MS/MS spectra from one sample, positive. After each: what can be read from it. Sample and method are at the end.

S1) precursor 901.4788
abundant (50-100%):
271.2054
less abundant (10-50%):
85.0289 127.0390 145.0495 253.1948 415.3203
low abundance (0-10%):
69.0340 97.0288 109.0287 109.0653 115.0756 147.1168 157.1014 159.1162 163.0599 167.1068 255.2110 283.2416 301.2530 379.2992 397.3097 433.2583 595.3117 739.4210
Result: Tentatively CC(CCC1(O)OC2CC3C4CC=C5CC(OC6OC(CO)C(O)C(O)C6OC6OC(CO)C(O)C(O)C6O)CCC5(C)C4CCC3(C)C2C1C)COC1OC(CO)C(O)C(O)C1O or a related isomer (C45H74O19, [M+H-H2O]+). RT = 306 s.
Peak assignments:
- m/z 85.0289 C4H5O2+
- m/z 97.0288 C5H5O2+
- m/z 115.0756 C6H11O2+
- m/z 145.0495 C6H9O4+
- m/z 253.1948 C19H25+
- m/z 271.2054 C19H27O+
- m/z 397.3097 C27H41O2+
- m/z 415.3203 C27H43O3+
- m/z 433.2583 C25H37O6+
- m/z 595.3117 C31H47O11+

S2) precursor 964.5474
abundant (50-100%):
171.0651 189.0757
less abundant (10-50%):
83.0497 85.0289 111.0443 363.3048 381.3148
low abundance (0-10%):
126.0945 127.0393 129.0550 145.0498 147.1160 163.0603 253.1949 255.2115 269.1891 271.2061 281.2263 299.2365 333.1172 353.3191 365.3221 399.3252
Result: Ion formula probably C47H82NO19+. RT = 311 s.
Peak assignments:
- m/z 83.0497 C5H7O+
- m/z 85.0289 C4H5O2+
- m/z 111.0443 C6H7O2+
- m/z 129.0550 C6H9O3+
- m/z 171.0651 C8H11O4+
- m/z 189.0757 C8H13O5+
- m/z 253.1949 C19H25+
- m/z 271.2061 C19H27O+
- m/z 281.2263 C21H29+
- m/z 299.2365 C21H31O+
- m/z 363.3048 C27H39+
- m/z 381.3148 C27H41O+
- m/z 399.3252 C27H43O2+

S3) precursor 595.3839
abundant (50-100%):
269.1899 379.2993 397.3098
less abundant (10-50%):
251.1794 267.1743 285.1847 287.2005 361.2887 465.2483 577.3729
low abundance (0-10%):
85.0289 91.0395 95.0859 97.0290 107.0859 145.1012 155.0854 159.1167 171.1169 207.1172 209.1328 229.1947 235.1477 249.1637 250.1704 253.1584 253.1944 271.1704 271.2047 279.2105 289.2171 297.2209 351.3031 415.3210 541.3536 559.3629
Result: Ion formula C33H55O9+; adduct and structure open. Likely class: Steroids and steroid derivatives. RT = 319 s.
Peak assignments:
- m/z 85.0289 C4H5O2+
- m/z 91.0395 C3H7O3+
- m/z 207.1172 C16H15+
- m/z 229.1947 C17H25+
- m/z 235.1477 C18H19+
- m/z 249.1637 C19H21+
- m/z 251.1794 C19H23+
- m/z 253.1584 C18H21O+
- m/z 267.1743 C19H23O+
- m/z 269.1899 C19H25O+
- m/z 285.1847 C19H25O2+
- m/z 287.2005 C19H27O2+
- m/z 297.2209 C21H29O+
- m/z 351.3031 C26H39+
- m/z 397.3098 C27H41O2+
- m/z 415.3210 C27H43O3+
- m/z 465.2483 C25H37O8+
- m/z 559.3629 C33H51O7+ loss of 2 H2O
- m/z 577.3729 C33H53O8+ loss of H2O

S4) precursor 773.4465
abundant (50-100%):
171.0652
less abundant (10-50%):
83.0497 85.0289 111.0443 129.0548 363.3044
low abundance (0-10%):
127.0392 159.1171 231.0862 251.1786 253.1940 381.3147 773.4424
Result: Ion formula probably C43H65O12+. RT = 355 s.
Peak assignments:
- m/z 83.0497 C5H7O+
- m/z 85.0289 C4H5O2+
- m/z 111.0443 C6H7O2+
- m/z 129.0548 C6H9O3+
- m/z 171.0652 C8H11O4+
- m/z 231.0862 C10H15O6+
- m/z 363.3044 C27H39+
- m/z 381.3147 C27H41O+
- m/z 773.4424 precursor

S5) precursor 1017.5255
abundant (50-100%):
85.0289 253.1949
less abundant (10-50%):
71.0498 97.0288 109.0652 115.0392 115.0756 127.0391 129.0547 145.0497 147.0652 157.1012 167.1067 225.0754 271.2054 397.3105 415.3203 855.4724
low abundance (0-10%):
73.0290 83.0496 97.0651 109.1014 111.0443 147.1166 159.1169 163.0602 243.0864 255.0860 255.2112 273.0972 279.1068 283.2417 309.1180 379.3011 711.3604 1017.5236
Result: Tentatively coreajaponins A, CC(CCC1(O)OC2CC3C4CC=C5CC(OC6OC(CO)C(OC7OCC(O)C(O)C7O)C(O)C6OC6OC(C)C(O)C(O)C6O)CCC5(C)C4CCC3(C)C2C1C)COC1OC(CO)C(O)C(O)C1O or a related isomer (C50H82O22, [M+H-H2O]+). Likely class: Steroids and steroid derivatives. RT = 303 s.
Peak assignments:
- m/z 71.0498 C4H7O+
- m/z 73.0290 C3H5O2+
- m/z 83.0496 C5H7O+
- m/z 85.0289 C4H5O2+
- m/z 97.0288 C5H5O2+
- m/z 97.0651 C6H9O+
- m/z 109.0652 C7H9O+
- m/z 109.1014 C8H13+
- m/z 111.0443 C6H7O2+
- m/z 115.0392 C5H7O3+
- m/z 115.0756 C6H11O2+
- m/z 129.0547 C6H9O3+
- m/z 145.0497 C6H9O4+
- m/z 147.0652 C6H11O4+
- m/z 147.1166 C11H15+
- m/z 157.1012 C12H13+
- m/z 159.1169 C12H15+
- m/z 163.0602 C6H11O5+
- m/z 167.1067 C10H15O2+
- m/z 225.0754 C11H13O5+
- m/z 243.0864 C11H15O6+
- m/z 253.1949 C19H25+
- m/z 255.0860 C12H15O6+
- m/z 255.2112 C19H27+
- m/z 271.2054 C19H27O+
- m/z 273.0972 C12H17O7+
- m/z 279.1068 C11H19O8+
- m/z 283.2417 C21H31+
- m/z 309.1180 C12H21O9+
- m/z 379.3011 C27H39O+
- m/z 397.3105 C27H41O2+
- m/z 415.3203 C27H43O3+
- m/z 711.3604 C36H55O14+
- m/z 855.4724 C44H71O16+
- m/z 1017.5236 precursor

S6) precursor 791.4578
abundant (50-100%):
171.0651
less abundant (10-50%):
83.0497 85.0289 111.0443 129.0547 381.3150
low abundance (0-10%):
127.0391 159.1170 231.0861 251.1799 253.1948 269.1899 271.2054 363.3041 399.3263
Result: Ion formula probably C43H67O13+. RT = 354 s.
Peak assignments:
- m/z 83.0497 C5H7O+
- m/z 85.0289 C4H5O2+
- m/z 111.0443 C6H7O2+
- m/z 129.0547 C6H9O3+
- m/z 171.0651 C8H11O4+
- m/z 231.0861 C10H15O6+
- m/z 253.1948 C19H25+
- m/z 363.3041 C27H39+
- m/z 381.3150 C27H41O+

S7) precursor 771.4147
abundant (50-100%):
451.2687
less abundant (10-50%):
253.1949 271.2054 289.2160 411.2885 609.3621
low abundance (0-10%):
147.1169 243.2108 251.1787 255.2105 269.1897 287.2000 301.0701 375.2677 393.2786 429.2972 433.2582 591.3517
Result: C39H63O15+; most likely C39H62O15 as [M+H]+. No structure assigned. Likely class: Steroids and steroid derivatives. RT = 310 s.
Peak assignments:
- m/z 147.1169 C11H15+
- m/z 243.2108 C18H27+
- m/z 253.1949 C19H25+
- m/z 269.1897 C19H25O+
- m/z 271.2054 C19H27O+
- m/z 289.2160 C19H29O2+
- m/z 393.2786 C27H37O2+
- m/z 411.2885 C27H39O3+
- m/z 451.2687 C25H39O7+
- m/z 591.3517 C33H51O9+
- m/z 609.3621 C33H53O10+

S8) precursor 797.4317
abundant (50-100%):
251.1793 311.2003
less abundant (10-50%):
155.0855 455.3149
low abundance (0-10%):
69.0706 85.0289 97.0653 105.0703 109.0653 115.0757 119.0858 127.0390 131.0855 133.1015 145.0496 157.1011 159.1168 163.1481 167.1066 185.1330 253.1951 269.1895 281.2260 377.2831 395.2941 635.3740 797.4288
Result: Ion formula probably C41H65O15+. RT = 325 s.
Peak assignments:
- m/z 69.0706 C5H9+
- m/z 85.0289 C4H5O2+
- m/z 115.0757 C6H11O2+
- m/z 131.0855 C10H11+
- m/z 155.0855 C12H11+
- m/z 157.1011 C12H13+
- m/z 163.1481 C12H19+
- m/z 167.1066 C10H15O2+
- m/z 251.1793 C19H23+
- m/z 253.1951 C19H25+
- m/z 281.2260 C21H29+
- m/z 311.2003 C21H27O2+
- m/z 377.2831 C27H37O+
- m/z 395.2941 C27H39O2+
- m/z 455.3149 C29H43O4+
- m/z 797.4288 precursor

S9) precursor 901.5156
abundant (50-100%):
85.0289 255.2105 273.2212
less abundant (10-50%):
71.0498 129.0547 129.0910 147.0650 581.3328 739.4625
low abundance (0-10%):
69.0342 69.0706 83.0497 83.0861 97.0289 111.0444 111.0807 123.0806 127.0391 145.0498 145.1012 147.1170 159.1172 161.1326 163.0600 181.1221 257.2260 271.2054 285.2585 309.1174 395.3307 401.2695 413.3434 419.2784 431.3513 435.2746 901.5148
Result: C46H77O17+; most likely C46H76O17 as [M+H]+. No structure assigned. RT = 345 s.
Peak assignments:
- m/z 71.0498 C4H7O+
- m/z 83.0861 C6H11+
- m/z 85.0289 C4H5O2+
- m/z 111.0807 C7H11O+
- m/z 129.0547 C6H9O3+
- m/z 129.0910 C7H13O2+
- m/z 145.0498 C6H9O4+
- m/z 147.0650 C6H11O4+
- m/z 255.2105 C19H27+
- m/z 273.2212 C19H29O+
- m/z 413.3434 C28H45O2+
- m/z 419.2784 C25H39O5+
- m/z 431.3513 C28H47O3+
- m/z 435.2746 C25H39O6+
- m/z 581.3328 C31H49O10+
- m/z 739.4625 C40H67O12+
- m/z 901.5148 precursor

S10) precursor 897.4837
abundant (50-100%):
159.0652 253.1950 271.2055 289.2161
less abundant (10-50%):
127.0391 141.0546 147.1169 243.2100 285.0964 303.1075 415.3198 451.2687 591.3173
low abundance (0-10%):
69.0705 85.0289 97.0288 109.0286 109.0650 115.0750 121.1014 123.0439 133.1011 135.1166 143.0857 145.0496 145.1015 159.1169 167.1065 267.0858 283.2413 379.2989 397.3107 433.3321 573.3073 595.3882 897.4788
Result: Ion formula probably C46H73O17+. RT = 340 s.
Peak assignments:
- m/z 85.0289 C4H5O2+
- m/z 97.0288 C5H5O2+
- m/z 109.0286 C6H5O2+
- m/z 109.0650 C7H9O+
- m/z 115.0750 C6H11O2+
- m/z 121.1014 C9H13+
- m/z 123.0439 C7H7O2+
- m/z 141.0546 C7H9O3+
- m/z 143.0857 C11H11+
- m/z 145.0496 C6H9O4+
- m/z 145.1015 C11H13+
- m/z 147.1169 C11H15+
- m/z 159.0652 C7H11O4+
- m/z 159.1169 C12H15+
- m/z 167.1065 C10H15O2+
- m/z 243.2100 C18H27+
- m/z 253.1950 C19H25+
- m/z 267.0858 C13H15O6+
- m/z 271.2055 C19H27O+
- m/z 283.2413 C21H31+
- m/z 285.0964 C13H17O7+
- m/z 289.2161 C19H29O2+
- m/z 303.1075 C13H19O8+
- m/z 397.3107 C27H41O2+
- m/z 415.3198 C27H43O3+
- m/z 433.3321 C27H45O4+
- m/z 451.2687 C25H39O7+
- m/z 573.3073 C32H45O9+
- m/z 591.3173 C32H47O10+
- m/z 897.4788 precursor

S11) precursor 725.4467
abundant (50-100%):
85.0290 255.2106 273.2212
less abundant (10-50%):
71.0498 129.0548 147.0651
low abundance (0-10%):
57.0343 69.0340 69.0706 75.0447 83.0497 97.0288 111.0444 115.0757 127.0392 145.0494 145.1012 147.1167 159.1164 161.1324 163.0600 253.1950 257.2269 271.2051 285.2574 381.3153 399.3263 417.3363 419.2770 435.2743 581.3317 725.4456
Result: Tentatively CC1CCC2(OC1)OC1CC3C4CCC5CC(OC6OC(CO)C(OC7OC(C)C(O)C(O)C7O)C(O)C6O)CCC5(C)C4CCC3(C)C1C2C or a related isomer (C39H64O12, [M+H]+). Likely class: Steroids and steroid derivatives. RT = 326 s.
Peak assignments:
- m/z 69.0706 C5H9+
- m/z 71.0498 C4H7O+
- m/z 75.0447 C3H7O2+
- m/z 85.0290 C4H5O2+
- m/z 111.0444 C6H7O2+
- m/z 129.0548 C6H9O3+
- m/z 147.0651 C6H11O4+
- m/z 147.1167 C11H15+
- m/z 255.2106 C19H27+
- m/z 257.2269 C19H29+
- m/z 273.2212 C19H29O+
- m/z 399.3263 C27H43O2+
- m/z 435.2743 C25H39O6+
- m/z 581.3317 C31H49O10+
- m/z 725.4456 precursor

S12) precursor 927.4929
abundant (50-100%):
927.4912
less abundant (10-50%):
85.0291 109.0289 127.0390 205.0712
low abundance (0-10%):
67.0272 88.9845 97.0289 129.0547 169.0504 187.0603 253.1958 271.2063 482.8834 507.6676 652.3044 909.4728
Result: Ion formula probably C47H75O18+. RT = 331 s.
Peak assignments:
- m/z 85.0291 C4H5O2+
- m/z 97.0289 C5H5O2+
- m/z 109.0289 C6H5O2+
- m/z 129.0547 C6H9O3+
- m/z 169.0504 C8H9O4+
- m/z 187.0603 C8H11O5+
- m/z 205.0712 C8H13O6+
- m/z 253.1958 C19H25+
- m/z 271.2063 C19H27O+
- m/z 927.4912 precursor

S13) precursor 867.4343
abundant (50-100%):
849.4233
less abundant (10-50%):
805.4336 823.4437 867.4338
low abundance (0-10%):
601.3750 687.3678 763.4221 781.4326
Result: C42H68NaO17+; most likely C42H68O17 as [M+Na]+. No structure assigned. RT = 351 s.
Peak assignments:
- m/z 601.3750 C35H53O8+
- m/z 805.4336 C41H66NaO14+ loss of CH2O3
- m/z 823.4437 C41H68NaO15+ loss of CO2
- m/z 849.4233 C42H66NaO16+ loss of H2O
- m/z 867.4338 precursor

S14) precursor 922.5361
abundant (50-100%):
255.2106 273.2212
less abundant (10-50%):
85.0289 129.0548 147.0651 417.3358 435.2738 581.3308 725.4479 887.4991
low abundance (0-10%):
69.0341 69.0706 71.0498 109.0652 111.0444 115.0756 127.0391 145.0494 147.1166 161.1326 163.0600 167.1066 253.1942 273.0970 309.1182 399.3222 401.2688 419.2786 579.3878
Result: Tentatively CC(CCC1(O)OC2CC3C4CCC5CC(OC6OC(CO)C(O)C(OC7OC(C)C(O)C(O)C7O)C6O)CCC5(C)C4CCC3(C)C2C1C)COC1OC(CO)C(O)C(O)C1O or a related isomer (C45H76O18, [M+NH4]+). RT = 326 s.
Peak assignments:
- m/z 71.0498 C4H7O+
- m/z 85.0289 C4H5O2+
- m/z 115.0756 C6H11O2+
- m/z 129.0548 C6H9O3+
- m/z 147.0651 C6H11O4+
- m/z 167.1066 C10H15O2+
- m/z 255.2106 C19H27+
- m/z 273.2212 C19H29O+
- m/z 417.3358 C27H45O3+
- m/z 419.2786 C25H39O5+
- m/z 435.2738 C25H39O6+
- m/z 581.3308 C31H49O10+
- m/z 725.4479 C39H65O12+
- m/z 887.4991 C45H75O17+ loss of H2O + NH3

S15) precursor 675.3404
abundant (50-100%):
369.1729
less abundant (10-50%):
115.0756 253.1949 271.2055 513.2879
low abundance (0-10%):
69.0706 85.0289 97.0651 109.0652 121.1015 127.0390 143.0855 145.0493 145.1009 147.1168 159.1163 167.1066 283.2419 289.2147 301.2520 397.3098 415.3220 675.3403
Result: Ion formula probably C33H55O12S+. RT = 305 s.
Peak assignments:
- m/z 69.0706 C5H9+
- m/z 85.0289 C4H5O2+
- m/z 115.0756 C6H11O2+
- m/z 147.1168 C11H15+
- m/z 167.1066 C10H15O2+
- m/z 253.1949 C19H25+
- m/z 271.2055 C19H27O+
- m/z 283.2419 C21H31+
- m/z 369.1729 C19H29O5S+
- m/z 513.2879 C27H45O7S+
- m/z 675.3403 precursor

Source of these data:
Species: Cordyline fruticosa
Instrument: Orbitrap Fusion
This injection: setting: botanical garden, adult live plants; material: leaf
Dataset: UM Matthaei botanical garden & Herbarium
